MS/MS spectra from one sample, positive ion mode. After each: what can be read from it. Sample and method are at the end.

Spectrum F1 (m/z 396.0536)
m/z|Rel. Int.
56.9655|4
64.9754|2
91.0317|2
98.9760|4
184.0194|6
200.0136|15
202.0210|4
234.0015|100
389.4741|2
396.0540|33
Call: Mass differences fit C6H10O5 to 234.0015. Ion C12H23KNO7S2+, likely [M+K]+ of C12H23NO7S2; structure open. Class: Organooxygen compounds. Another ion of the same compound would help confirm this. RT = 280 s

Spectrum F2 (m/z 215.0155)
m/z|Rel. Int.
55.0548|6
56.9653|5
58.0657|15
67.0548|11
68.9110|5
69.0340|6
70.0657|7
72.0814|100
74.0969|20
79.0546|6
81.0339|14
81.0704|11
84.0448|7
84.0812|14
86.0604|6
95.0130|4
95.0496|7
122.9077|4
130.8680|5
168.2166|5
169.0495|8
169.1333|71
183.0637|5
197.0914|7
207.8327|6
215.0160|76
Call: Formula: undetermined. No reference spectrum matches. RT = 280 s

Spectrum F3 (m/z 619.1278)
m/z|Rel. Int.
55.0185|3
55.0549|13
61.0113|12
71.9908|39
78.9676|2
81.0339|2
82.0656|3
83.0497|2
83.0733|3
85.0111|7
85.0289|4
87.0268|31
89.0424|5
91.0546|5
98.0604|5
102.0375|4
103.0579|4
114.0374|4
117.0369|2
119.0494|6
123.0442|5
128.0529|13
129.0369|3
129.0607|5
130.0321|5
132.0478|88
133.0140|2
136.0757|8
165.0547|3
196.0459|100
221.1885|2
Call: Small ions: 98.0604 C5H8NO+, 55.0549 C4H7+. Formula: undetermined. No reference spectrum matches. RT = 280 s

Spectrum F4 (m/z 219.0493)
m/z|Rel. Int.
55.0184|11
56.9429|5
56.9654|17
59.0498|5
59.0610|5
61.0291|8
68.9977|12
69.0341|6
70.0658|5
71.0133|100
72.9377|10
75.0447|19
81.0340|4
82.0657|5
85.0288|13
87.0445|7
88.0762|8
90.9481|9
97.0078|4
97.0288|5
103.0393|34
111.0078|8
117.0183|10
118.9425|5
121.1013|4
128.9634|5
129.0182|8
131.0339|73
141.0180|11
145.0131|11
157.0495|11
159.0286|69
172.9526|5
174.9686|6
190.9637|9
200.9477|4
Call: Mass differences fit C2H4O2 to 159.0286. Ion C8H11O7+, likely [M+H]+ of C8H10O7; structure open. RT = 283 s

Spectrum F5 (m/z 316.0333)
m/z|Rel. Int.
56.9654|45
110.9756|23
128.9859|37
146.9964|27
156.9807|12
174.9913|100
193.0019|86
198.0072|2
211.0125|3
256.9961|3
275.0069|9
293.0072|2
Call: Reads as calcium adduct ion (CaC10H14NO8+). RT = 287 s

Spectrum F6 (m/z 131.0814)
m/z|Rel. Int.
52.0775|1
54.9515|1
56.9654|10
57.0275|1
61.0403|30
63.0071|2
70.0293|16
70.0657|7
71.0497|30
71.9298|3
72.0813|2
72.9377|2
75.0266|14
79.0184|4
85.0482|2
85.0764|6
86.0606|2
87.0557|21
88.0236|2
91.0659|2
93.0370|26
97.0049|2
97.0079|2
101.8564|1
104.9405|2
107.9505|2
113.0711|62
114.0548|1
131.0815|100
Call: Mass differences fit H2O to 113.0711. Ion C5H11N2O2+, likely [M+H]+ of C5H10N2O2; structure open. RT = 288 s.
Structure candidates for C5H10N2O2 [M+H]+, most likely first: 4-hydroxy-6-methyl-1,3-diazinan-2-one, CC1CC(O)NC(=O)N1: 35% | something else: 65%

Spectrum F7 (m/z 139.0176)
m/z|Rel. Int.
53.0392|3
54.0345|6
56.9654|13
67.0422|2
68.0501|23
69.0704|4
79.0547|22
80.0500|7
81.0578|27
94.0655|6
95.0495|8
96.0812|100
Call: Formula: undetermined. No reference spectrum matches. RT = 289 s

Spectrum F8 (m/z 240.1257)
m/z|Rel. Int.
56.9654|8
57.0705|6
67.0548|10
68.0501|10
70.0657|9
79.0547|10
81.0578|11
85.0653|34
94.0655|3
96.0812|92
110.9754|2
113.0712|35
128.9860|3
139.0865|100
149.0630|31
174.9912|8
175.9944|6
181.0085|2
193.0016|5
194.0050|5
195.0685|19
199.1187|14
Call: Mass differences fit C2H7N to 195.0685, C3H9NO2 to 149.0630. Small ions: 96.0812 C6H10N+, 79.0547 C6H7+, 70.0657 C4H8N+, 68.0501 C4H6N+, 67.0548 C5H7+. Formula: undetermined. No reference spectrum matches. RT = 289 s

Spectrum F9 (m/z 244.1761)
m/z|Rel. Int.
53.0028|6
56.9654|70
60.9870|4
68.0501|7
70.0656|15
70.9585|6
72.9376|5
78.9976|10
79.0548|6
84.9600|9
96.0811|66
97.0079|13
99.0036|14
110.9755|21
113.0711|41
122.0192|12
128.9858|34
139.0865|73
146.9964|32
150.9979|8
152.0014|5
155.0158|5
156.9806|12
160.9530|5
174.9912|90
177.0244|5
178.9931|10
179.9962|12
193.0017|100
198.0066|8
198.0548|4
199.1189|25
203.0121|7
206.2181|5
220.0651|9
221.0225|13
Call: Mass differences fit C2H7N to 199.1189. Small ions: 113.0711 C5H9N2O+. Formula: undetermined. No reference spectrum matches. RT = 291 s

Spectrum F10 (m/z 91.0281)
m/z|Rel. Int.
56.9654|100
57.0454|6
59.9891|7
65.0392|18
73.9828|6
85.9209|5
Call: Formula: undetermined. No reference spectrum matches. RT = 298 s

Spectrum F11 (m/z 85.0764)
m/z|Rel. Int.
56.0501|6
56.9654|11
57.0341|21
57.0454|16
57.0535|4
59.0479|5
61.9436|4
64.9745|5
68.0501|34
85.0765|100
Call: Mass differences fit NH3 to 68.0501, C2H4 to 57.0454. Tentative composition C4H9N2+. RT = 300 s

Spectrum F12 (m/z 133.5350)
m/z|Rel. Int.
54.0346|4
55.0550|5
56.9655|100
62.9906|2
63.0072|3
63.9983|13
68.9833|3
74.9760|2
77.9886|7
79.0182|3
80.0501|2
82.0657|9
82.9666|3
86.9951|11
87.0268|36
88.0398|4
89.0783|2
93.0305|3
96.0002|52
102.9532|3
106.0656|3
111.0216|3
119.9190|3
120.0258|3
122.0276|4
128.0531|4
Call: Formula: undetermined. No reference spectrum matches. RT = 301 s

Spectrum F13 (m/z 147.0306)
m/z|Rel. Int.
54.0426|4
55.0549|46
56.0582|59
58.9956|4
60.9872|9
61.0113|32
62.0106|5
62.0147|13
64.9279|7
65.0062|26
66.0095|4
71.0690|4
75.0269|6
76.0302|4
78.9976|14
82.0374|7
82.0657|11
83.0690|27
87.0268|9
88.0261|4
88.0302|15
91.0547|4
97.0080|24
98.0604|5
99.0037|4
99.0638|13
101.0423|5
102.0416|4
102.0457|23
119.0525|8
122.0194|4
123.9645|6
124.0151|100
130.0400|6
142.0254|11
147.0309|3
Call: Small ions: 98.0604 C5H8NO+, 82.0657 C5H8N+, 55.0549 C4H7+. Formula: undetermined. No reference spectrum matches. RT = 302 s

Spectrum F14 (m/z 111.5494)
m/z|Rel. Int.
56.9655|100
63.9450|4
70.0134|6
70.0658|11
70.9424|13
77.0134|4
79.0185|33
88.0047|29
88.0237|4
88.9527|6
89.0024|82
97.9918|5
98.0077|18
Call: Formula: undetermined. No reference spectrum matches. RT = 310 s

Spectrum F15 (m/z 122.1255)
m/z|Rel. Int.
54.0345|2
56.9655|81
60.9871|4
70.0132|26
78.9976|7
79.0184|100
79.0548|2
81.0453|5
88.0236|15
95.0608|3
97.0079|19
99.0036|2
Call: Formula: undetermined. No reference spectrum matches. RT = 313 s

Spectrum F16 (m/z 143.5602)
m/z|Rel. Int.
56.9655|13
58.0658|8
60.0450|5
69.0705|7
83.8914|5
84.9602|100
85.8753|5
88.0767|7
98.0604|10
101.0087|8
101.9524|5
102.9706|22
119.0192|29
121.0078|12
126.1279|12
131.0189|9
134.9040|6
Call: Formula: undetermined. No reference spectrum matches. RT = 316 s

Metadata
Sample origin: Arabidopsis thaliana
Acquired on: Q Exactive
Preparation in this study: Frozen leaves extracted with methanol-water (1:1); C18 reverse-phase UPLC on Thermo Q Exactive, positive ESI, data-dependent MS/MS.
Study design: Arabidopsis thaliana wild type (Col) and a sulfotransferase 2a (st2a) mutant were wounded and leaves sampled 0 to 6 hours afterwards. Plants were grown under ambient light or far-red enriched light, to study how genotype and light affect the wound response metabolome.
Treatment: wounding
Time: 6 h after wounding
Method: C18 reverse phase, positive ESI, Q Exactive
Extract: methanol-water (1:1)
Material: leaves
Setting: far-red enriched light
Genotype: sulfotransferase 2a mutant
Study: Athaliana WT mutant 0-6h positive mode
Accession: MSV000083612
